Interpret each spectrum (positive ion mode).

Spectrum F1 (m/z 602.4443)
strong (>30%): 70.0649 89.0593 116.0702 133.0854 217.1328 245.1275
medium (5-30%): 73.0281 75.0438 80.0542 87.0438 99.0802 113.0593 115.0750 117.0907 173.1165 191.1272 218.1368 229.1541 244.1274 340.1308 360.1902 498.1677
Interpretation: Small ions: 133.0854 C6H13O3+, 116.0702 C5H10NO2+, 115.0750 C6H11O2+, 89.0593 C4H9O2+, 87.0438 C4H7O2+, 75.0438 C3H7O2+, 73.0281 C3H5O2+, 70.0649 C4H8N+. Commonly read as 133.0854 (polyethylene glycol unit), 89.0593 (polyethylene glycol unit), 70.0649 (proline immonium), though other structures fit. It comes off at 730 s.

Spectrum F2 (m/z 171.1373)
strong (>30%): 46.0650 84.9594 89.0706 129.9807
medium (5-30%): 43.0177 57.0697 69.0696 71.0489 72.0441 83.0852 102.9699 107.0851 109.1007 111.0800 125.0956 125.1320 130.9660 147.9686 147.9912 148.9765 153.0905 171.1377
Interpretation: Precursor loses C2H6O to 125.0956. Likely formula C10H18O2 ([M+H]+, ion C10H19O2+). Some main peaks are unassigned, so the spectrum may be mixed. It comes off at 731 s.

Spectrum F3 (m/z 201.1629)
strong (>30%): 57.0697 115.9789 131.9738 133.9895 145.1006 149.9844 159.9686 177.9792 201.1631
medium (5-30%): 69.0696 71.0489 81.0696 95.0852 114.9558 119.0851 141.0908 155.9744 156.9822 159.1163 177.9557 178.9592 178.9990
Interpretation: Precursor loses C3H6 to 159.1163, C4H8 to 145.1006. Best ion formula, uncertain: C15H21+. Some main peaks are unassigned, so the spectrum may be mixed. It comes off at 731 s.

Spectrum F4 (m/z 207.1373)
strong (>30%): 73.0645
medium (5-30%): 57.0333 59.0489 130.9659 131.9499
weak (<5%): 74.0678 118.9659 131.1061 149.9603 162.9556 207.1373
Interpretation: Best ion formula, uncertain: C13H19O2+. It comes off at 731 s.

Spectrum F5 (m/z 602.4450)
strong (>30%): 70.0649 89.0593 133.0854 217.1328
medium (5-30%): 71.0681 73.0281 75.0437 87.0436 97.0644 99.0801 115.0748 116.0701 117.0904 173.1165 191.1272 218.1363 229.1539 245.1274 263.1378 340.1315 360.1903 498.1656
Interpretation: Best ion formula, uncertain: C29H64NO11+. The call may need more than this one scan. It comes off at 731 s.

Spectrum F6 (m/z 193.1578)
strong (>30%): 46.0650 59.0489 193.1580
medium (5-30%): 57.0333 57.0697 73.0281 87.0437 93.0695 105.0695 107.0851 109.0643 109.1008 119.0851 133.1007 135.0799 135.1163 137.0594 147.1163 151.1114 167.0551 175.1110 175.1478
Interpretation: Precursor loses H2O to 175.1478, C2H6O to 147.1163. Likely formula C13H20O ([M+H]+, ion C13H21O+). It comes off at 731 s.

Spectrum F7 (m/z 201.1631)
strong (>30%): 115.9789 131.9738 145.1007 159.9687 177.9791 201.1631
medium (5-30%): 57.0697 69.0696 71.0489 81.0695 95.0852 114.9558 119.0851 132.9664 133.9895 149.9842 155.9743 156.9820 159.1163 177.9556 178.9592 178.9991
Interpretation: Precursor loses C3H6 to 159.1163, C4H8 to 145.1007. Best ion formula, uncertain: C15H21+. Some main peaks are unassigned, so the spectrum may be mixed. It comes off at 731 s.

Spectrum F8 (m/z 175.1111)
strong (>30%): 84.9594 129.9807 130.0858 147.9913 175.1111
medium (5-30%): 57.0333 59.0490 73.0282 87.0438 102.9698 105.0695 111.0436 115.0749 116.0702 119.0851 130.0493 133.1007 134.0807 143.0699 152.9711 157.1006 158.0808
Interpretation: Precursor loses C2H2O to 133.1007. The ion is C12H15O+. May be an in-source fragment. Some main peaks are unassigned, so the spectrum may be mixed. It comes off at 731 s.

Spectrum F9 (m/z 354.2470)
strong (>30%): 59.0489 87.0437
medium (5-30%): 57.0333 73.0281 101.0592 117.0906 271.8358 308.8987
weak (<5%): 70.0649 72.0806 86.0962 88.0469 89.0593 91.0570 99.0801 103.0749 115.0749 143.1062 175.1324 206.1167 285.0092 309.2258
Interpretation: Peaks explained: 117.0906 C6H13O2+, 87.0437 C4H7O2+, 73.0281 C3H5O2+, 59.0489 C3H7O+. Likely formula C16H32O7 ([M+NH4]+, ion C16H36NO7+). It comes off at 732 s.

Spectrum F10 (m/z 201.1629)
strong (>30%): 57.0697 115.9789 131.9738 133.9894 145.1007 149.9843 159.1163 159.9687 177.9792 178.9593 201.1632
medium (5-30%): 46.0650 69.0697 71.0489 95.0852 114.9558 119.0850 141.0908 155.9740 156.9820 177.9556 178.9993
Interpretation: Precursor loses C3H6 to 159.1163, C4H8 to 145.1007. Peaks explained: 159.1163 C12H15+, 145.1007 C11H13+. Best ion formula, uncertain: C15H21+. Some main peaks are unassigned, so the spectrum may be mixed. It comes off at 732 s.

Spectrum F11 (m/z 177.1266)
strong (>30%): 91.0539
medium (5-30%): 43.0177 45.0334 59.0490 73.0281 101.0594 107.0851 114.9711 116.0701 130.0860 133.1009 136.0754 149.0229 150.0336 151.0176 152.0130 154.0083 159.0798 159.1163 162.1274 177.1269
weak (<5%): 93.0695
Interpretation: Fragment formulas: 159.1163 C12H15+, 133.1009 C10H13+, 107.0851 C8H11+, 91.0539 C7H7+, 59.0490 C3H7O+, 43.0177 C2H3O+. Likely formula C12H16O ([M+H]+, ion C12H17O+). It comes off at 732 s.

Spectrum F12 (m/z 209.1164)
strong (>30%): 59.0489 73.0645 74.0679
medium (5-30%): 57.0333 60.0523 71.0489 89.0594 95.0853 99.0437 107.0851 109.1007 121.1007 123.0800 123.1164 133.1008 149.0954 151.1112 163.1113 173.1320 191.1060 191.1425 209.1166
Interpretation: Precursor loses H2O to 191.1060, C2H4O2 to 149.0954. Fragments: 191.1060 C12H15O2+, 151.1112 C10H15O+, 149.0954 C10H13O+, 133.1008 C10H13+, 73.0645 C4H9O+, 59.0489 C3H7O+. Likely formula C12H16O3 ([M+H]+, ion C12H17O3+). It comes off at 732 s.

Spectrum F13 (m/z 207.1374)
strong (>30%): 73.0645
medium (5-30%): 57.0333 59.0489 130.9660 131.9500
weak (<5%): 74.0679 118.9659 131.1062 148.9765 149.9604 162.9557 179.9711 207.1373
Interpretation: Main product ions: 131.1062 C7H15O2+, 73.0645 C4H9O+, 59.0489 C3H7O+, 57.0333 C3H5O+. Best ion formula, uncertain: C13H19O2+. It comes off at 733 s.

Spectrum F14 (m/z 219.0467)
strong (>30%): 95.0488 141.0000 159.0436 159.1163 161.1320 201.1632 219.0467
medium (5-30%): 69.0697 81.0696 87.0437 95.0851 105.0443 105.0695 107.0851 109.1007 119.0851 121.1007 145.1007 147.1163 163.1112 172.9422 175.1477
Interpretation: Precursor loses C6H6 to 141.0000. Best structure, with high confidence: Diphenylsulfone, O=S(=O)(c1ccccc1)c1ccccc1 (C12H10O2S, [M+H]+). It comes off at 733 s.

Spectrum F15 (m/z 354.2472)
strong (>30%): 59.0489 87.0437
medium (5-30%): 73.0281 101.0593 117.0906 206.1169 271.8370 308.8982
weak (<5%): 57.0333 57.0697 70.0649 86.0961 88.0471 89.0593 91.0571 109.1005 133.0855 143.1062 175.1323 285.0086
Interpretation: Assigned ions: 117.0906 C6H13O2+, 101.0593 C5H9O2+, 89.0593 C4H9O2+, 87.0437 C4H7O2+, 73.0281 C3H5O2+, 59.0489 C3H7O+. Likely formula C16H32O7 ([M+NH4]+, ion C16H36NO7+). It comes off at 733 s.

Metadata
Organism: Archangium primigenium
Instrument: Orbitrap Fusion
Method: Orbitrap Fusion
Study: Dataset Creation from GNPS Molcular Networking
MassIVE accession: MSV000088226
